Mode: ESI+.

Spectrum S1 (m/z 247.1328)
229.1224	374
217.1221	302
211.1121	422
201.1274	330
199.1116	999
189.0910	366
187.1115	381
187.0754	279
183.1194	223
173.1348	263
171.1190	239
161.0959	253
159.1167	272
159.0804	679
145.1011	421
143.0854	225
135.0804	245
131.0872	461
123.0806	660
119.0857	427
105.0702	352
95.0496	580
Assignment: Neutral losses: H2O to 229.1224, 2 H2O to 211.1121, CH2O2 to 201.1274, C2H4O2 to 187.1115. Low-mass fragments fit 159.1167 C12H15+, 145.1011 C11H13+, 143.0854 C11H11+, 135.0804 C9H11O+, 119.0857 C9H11+, 105.0702 C8H9+, 95.0496 C6H7O+. Formula: undetermined. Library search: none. It comes off at 2.1 min.

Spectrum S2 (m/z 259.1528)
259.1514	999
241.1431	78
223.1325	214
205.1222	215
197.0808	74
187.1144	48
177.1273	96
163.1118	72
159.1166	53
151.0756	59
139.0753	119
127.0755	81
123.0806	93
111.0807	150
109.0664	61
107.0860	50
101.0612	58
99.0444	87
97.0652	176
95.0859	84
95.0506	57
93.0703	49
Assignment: Neutral losses: H2O to 241.1431, 2 H2O to 223.1325, 3 H2O to 205.1222. Low-mass fragments fit 159.1166 C12H15+, 127.0755 C7H11O2+, 111.0807 C7H11O+, 107.0860 C8H11+, 99.0444 C5H7O2+, 97.0652 C6H9O+, 95.0859 C7H11+, 93.0703 C7H9+. Formula: undetermined. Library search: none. It comes off at 2.1 min.

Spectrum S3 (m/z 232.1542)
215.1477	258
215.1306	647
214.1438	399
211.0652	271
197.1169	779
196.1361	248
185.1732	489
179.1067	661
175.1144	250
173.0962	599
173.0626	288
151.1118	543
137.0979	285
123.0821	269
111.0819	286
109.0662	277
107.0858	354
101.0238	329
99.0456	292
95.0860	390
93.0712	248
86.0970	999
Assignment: Ion formula C11H22NO4+; adduct and structure open. It comes off at 2.1 min.

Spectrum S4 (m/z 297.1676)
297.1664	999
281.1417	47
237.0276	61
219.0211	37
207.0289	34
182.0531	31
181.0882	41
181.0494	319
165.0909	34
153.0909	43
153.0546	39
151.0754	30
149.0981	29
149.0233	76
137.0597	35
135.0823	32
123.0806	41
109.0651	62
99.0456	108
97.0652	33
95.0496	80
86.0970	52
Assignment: Low-mass fragments fit 153.0546 C8H9O3+, 97.0652 C6H9O+, 95.0496 C6H7O+, 86.0970 C5H12N+. Commonly read as 86.0970 (leucine or isoleucine immonium), though other structures fit. Formula: undetermined. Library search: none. It comes off at 2.1 min.

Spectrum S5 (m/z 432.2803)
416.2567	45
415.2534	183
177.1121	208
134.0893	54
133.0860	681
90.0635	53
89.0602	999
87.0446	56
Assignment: [M+NH4]+ of C18H38O10, probably Nonaethylene glycol, OCCOCCOCCOCCOCCOCCOCCOCCOCCO. Class: Organooxygen compounds. It comes off at 2.1 min.
Ranked candidates for C18H38O10 [M+NH4]+: Nonaethylene glycol, OCCOCCOCCOCCOCCOCCOCCOCCOCCO 0.88; other 0.12
Annotated peaks: m/z 415.2534 C18H39O10+; m/z 177.1121 C8H17O4+ (piece *CCOCCOCCOCCO); m/z 133.0860 C6H13O3+ (piece *CCOCCOCCO); m/z 89.0602 C4H9O2+ (piece *CCOCCO); m/z 87.0446 C4H7O2+

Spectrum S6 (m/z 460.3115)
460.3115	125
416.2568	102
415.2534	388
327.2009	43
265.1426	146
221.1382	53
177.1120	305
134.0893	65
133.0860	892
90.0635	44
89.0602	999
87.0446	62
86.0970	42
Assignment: [M+NH4]+ of C20H42O10; best candidate, uncertain: PEG-10EO, CCOCCOCCOCCOCCOCCOCCOCCOCCOCCO. It comes off at 2.2 min.
Ranked candidates for C20H42O10 [M+NH4]+: PEG-10EO, CCOCCOCCOCCOCCOCCOCCOCCOCCOCCO 0.54; other 0.46
Annotated peaks: m/z 460.3115 precursor; m/z 415.2534 C18H39O10+; m/z 327.2009 C14H31O8+; m/z 221.1382 C10H21O5+; m/z 177.1120 C8H17O4+; m/z 133.0860 C6H13O3+; m/z 89.0602 C4H9O2+; m/z 87.0446 C4H7O2+

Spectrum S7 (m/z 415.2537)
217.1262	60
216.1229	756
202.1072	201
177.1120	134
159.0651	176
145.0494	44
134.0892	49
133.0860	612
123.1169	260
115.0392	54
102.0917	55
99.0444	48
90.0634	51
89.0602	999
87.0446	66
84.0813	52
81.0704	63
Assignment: [M+H]+ of C18H38O10, probably Nonaethylene glycol, OCCOCCOCCOCCOCCOCCOCCOCCOCCO. Class: Organooxygen compounds. It comes off at 2.2 min.
Ranked candidates for C18H38O10 [M+H]+: Nonaethylene glycol, OCCOCCOCCOCCOCCOCCOCCOCCOCCO 0.86; other 0.14
Annotated peaks: m/z 177.1120 C8H17O4+ (piece *CCOCCOCCOCCO); m/z 159.0651 C7H11O4+; m/z 145.0494 C6H9O4+; m/z 133.0860 C6H13O3+ (piece *CCOCCOCCO); m/z 123.1169 C9H15+; m/z 115.0392 C5H7O3+; m/z 99.0444 C5H7O2+; m/z 89.0602 C4H9O2+ (piece *CCOCCO); m/z 87.0446 C4H7O2+; m/z 81.0704 C6H9+

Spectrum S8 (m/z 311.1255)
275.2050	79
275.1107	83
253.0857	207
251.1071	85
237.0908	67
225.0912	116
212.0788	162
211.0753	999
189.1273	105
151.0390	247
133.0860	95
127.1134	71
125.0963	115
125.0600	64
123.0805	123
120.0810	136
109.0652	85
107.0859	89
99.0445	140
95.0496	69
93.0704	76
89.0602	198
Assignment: Low-mass fragments fit 133.0860 C6H13O3+, 125.0600 C7H9O2+, 120.0810 C8H10N+, 109.0652 C7H9O+, 107.0859 C8H11+, 99.0445 C5H7O2+, 95.0496 C6H7O+, 93.0704 C7H9+, 89.0602 C4H9O2+. Commonly read as 89.0602 (polyethylene glycol unit), though other structures fit. Tentative formulas, best first: C17H20NaO4+ 0.08. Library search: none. It comes off at 2.2 min.

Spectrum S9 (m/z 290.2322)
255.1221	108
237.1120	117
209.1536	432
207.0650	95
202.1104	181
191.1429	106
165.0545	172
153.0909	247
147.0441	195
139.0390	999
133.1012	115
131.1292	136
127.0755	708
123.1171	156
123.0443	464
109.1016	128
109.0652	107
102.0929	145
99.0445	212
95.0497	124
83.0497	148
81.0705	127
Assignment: Tentative composition C15H32NO4+. The call may need more than this one scan. It comes off at 2.2 min.
Ranked candidates for C15H28O4 [M+NH4]+: 10-O-butyl 1-O-methyl decanedioate, CCCCOC(=O)CCCCCCCCC(=O)OC 0.26; other 0.74
Annotated peaks: m/z 209.1536 C13H21O2+; m/z 191.1429 C13H19O+; m/z 153.0909 C9H13O2+; m/z 133.1012 C10H13+; m/z 127.0755 C7H11O2+; m/z 123.1171 C9H15+; m/z 123.0443 C7H7O2+; m/z 109.1016 C8H13+; m/z 109.0652 C7H9O+; m/z 99.0445 C5H7O2+; m/z 95.0497 C6H7O+; m/z 83.0497 C5H7O+; m/z 81.0705 C6H9+

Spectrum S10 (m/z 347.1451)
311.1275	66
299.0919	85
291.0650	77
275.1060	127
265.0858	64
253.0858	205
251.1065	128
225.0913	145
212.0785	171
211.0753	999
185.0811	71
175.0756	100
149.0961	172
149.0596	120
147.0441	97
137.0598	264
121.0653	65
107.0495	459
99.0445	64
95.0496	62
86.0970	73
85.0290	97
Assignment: Likely calcium adduct ion: CaC14H29NO4S+. It comes off at 2.2 min.

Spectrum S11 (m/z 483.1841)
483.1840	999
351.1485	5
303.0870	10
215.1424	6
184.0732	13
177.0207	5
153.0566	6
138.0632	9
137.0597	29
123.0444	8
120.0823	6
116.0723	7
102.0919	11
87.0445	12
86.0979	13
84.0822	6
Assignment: Low-mass fragments fit 123.0444 C7H7O2+, 102.0919 C5H12NO+, 87.0445 C4H7O2+. Formula: undetermined. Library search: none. It comes off at 2.2 min.

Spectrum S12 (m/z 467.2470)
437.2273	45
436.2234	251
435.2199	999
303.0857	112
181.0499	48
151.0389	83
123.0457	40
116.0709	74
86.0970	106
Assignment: Neutral losses: CH4O to 435.2199. Low-mass fragments fit 116.0709 C5H10NO2+, 86.0970 C5H12N+. Formula: undetermined. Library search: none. It comes off at 2.2 min.

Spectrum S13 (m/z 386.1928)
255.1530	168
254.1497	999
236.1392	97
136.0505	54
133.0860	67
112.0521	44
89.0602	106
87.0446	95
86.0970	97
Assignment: C17H28N3O7+; most likely C17H27N3O7 as [M+H]+. No structure assigned. A better scan would help confirm this. It comes off at 2.2 min.
Annotated peaks: m/z 254.1497 C12H20N3O3+; m/z 236.1392 C12H18N3O2+; m/z 136.0505 C6H6N3O+; m/z 133.0860 C6H13O3+; m/z 89.0602 C4H9O2+; m/z 87.0446 C4H7O2+; m/z 86.0970 C5H12N+

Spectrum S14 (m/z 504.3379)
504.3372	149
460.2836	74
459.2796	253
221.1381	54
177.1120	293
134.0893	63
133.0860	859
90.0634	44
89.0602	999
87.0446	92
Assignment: [M+NH4]+ of C22H46O11; best candidate, uncertain: CCOCCOCCOCCOCCOCCOCCOCCOCCOCCOCCO. Class: Organooxygen compounds. It comes off at 2.3 min.
Ranked candidates for C22H46O11 [M+NH4]+: CCOCCOCCOCCOCCOCCOCCOCCOCCOCCOCCO 0.64; OCCOCCOCCOCCOCCCCOCCOCCOCCOCCOCCO 0.03; other 0.33
Annotated peaks: m/z 504.3372 precursor; m/z 459.2796 C20H43O11+; m/z 221.1381 C10H21O5+; m/z 177.1120 C8H17O4+; m/z 133.0860 C6H13O3+; m/z 89.0602 C4H9O2+; m/z 87.0446 C4H7O2+

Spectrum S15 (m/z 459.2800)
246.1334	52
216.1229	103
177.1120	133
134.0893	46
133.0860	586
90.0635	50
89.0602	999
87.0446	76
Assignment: [M+H]+ of C20H42O11, probably decaethylene glycol, OCCOCCOCCOCCOCCOCCOCCOCCOCCOCCO. Class: Organooxygen compounds. It comes off at 2.3 min.
Ranked candidates for C20H42O11 [M+H]+: decaethylene glycol, OCCOCCOCCOCCOCCOCCOCCOCCOCCOCCO 0.90; other 0.10
Annotated peaks: m/z 177.1120 C8H17O4+ (piece *CCOCCOCCOCCO); m/z 133.0860 C6H13O3+ (piece *CCOCCOCCO); m/z 89.0602 C4H9O2+ (piece *CCOCCO); m/z 87.0446 C4H7O2+

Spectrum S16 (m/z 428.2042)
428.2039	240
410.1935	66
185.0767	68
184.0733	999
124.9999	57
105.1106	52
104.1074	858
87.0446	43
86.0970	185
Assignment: Likely the lipid LPC 9:1;O2 (C17H34NO9P, [M+H]+). It comes off at 2.3 min.
Annotated peaks: m/z 428.2039 precursor; m/z 410.1935 C17H33NO8P+; m/z 184.0733 C5H15NO4P+; m/z 124.9999 C2H6O4P+; m/z 104.1074 C5H14NO+; m/z 87.0446 C4H7O2+; m/z 86.0970 C5H12N+

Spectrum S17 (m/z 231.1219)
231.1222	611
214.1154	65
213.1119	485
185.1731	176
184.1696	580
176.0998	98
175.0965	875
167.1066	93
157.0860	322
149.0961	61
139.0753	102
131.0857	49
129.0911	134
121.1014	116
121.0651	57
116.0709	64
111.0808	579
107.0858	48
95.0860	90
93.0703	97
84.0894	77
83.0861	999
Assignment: C11H19O5+; most likely C11H18O5 as [M+H]+. No structure assigned. It comes off at 2.3 min.
Ranked candidates for C11H18O5 [M+H]+: 8-(oxiran-2-ylmethoxy)-8-oxooctanoic acid, O=C(O)CCCCCCC(=O)OCC1CO1 0.23; other 0.77
Annotated peaks: m/z 231.1222 precursor; m/z 213.1119 C11H17O4+; m/z 175.0965 C8H15O4+; m/z 167.1066 C10H15O2+; m/z 157.0860 C8H13O3+; m/z 149.0961 C10H13O+; m/z 139.0753 C8H11O2+; m/z 131.0857 C10H11+; m/z 129.0911 C7H13O2+; m/z 121.1014 C9H13+; m/z 121.0651 C8H9O+; m/z 111.0808 C7H11O+; m/z 107.0858 C8H11+; m/z 95.0860 C7H11+; m/z 93.0703 C7H9+; m/z 83.0861 C6H11+

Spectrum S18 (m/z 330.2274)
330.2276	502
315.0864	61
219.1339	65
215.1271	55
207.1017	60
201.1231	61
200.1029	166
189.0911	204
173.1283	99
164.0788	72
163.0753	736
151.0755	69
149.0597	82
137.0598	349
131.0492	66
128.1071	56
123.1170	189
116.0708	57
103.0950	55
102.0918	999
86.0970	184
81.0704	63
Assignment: C17H32NO5+; most likely C17H31NO5 as [M+H]+. No structure assigned. A better scan would help confirm this. It comes off at 2.3 min.
Ranked candidates for C17H31NO5 [M+H]+: CCOC(=O)CCC(=O)OC1CC(C)(C)N(CCO)C(C)(C)C1 (in silico) 0.16; CCOC(=O)CCC(=O)OC(C)N1C(C)(C)CC(O)CC1(C)C 0.03; other 0.81
Annotated peaks: m/z 330.2276 precursor; m/z 215.1271 C11H19O4+; m/z 163.0753 C10H11O2+; m/z 151.0755 C9H11O2+; m/z 149.0597 C9H9O2+; m/z 137.0598 C8H9O2+; m/z 131.0492 C9H7O+; m/z 128.1071 C7H14NO+; m/z 123.1170 C9H15+; m/z 116.0708 C5H10NO2+; m/z 102.0918 C5H12NO+; m/z 86.0970 C5H12N+; m/z 81.0704 C6H9+

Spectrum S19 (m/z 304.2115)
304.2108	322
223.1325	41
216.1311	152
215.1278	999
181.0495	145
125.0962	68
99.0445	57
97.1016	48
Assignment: C15H30NO5+; most likely C15H26O5 as [M+NH4]+. No structure assigned. It comes off at 2.3 min.
Annotated peaks: m/z 304.2108 precursor; m/z 223.1325 C13H19O3+; m/z 215.1278 C11H19O4+; m/z 99.0445 C5H7O2+; m/z 97.1016 C7H13+

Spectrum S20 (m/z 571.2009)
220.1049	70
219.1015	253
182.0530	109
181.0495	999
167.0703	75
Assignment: C26H35O14+; most likely C26H34O14 as [M+H]+. No structure assigned. It comes off at 2.3 min.
Annotated peaks: m/z 219.1015 C13H15O3+; m/z 181.0495 C9H9O4+; m/z 167.0703 C9H11O3+

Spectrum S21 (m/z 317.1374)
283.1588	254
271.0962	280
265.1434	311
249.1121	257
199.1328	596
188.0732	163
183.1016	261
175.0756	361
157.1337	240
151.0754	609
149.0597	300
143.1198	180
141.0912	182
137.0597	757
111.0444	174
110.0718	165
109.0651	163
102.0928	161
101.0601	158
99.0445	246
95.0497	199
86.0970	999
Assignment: Neutral losses: C2H6O to 271.0962. Low-mass fragments fit 157.1337 C8H17N2O+, 141.0912 C8H13O2+, 111.0444 C6H7O2+, 109.0651 C7H9O+, 101.0601 C5H9O2+, 99.0445 C5H7O2+, 95.0497 C6H7O+, 86.0970 C5H12N+. Commonly read as 86.0970 (leucine or isoleucine immonium), though other structures fit. Formula: undetermined. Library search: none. It comes off at 2.3 min.

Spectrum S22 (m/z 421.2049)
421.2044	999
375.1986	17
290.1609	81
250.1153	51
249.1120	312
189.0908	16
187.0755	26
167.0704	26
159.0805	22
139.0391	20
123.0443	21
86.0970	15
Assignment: C17H34NaO10+; most likely C17H34O10 as [M+Na]+. No structure assigned. This ion alone may not settle the call. It comes off at 2.3 min.
Annotated peaks: m/z 421.2044 precursor; m/z 375.1986 C16H32NaO8+; m/z 249.1120 C14H17O4+; m/z 189.0908 C12H13O2+; m/z 187.0755 C12H11O2+; m/z 167.0704 C9H11O3+; m/z 159.0805 C11H11O+; m/z 139.0391 C7H7O3+; m/z 123.0443 C7H7O2+

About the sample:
Source given for the study: environmental samples
Acquired on: Q-Exactive
Preparation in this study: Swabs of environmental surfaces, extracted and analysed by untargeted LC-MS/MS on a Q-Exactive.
Setting: human habitat
Material: environmental swab
Project: MS Human Habitat Group 2
